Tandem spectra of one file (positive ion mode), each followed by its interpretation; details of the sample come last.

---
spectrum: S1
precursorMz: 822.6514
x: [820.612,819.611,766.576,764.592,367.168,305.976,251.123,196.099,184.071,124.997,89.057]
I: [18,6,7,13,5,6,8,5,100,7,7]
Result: Ion formula probably C47H89N3O6P+. (p = 0.56). tR 610 s.

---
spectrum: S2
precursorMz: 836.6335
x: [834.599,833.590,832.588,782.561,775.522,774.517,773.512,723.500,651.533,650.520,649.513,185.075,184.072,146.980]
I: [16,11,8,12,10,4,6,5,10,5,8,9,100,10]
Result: A weak lead: PC O-40:7, C48H84NO7P, [M+NH4]+. What was isolated is the M+1 isotope of that ion. (p = 0.67). tR 611 s.

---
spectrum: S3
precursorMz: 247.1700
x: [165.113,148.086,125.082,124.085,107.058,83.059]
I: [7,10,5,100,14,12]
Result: Ion formula probably C12H19N6+. (p = 0.74). tR 693 s.

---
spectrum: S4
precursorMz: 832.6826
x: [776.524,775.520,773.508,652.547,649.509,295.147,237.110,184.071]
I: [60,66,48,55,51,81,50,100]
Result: Peaks explained: 649.509 C36H74O7P+, 237.110 C13H17O4+. A weak lead: PC 39:0, C47H94NO8P, [M+H]+. tR 704 s.

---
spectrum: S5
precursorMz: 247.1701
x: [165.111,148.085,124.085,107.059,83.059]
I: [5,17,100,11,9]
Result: Ion formula probably C12H19N6+. (p = 0.74). tR 725 s.

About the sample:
Species: Homo sapiens
Acquired on: maXis
Study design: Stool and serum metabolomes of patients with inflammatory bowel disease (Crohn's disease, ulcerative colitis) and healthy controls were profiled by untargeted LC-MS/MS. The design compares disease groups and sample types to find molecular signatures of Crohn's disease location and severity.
Run details: material: blood serum; clinical group: inflammatory bowel disease
Title: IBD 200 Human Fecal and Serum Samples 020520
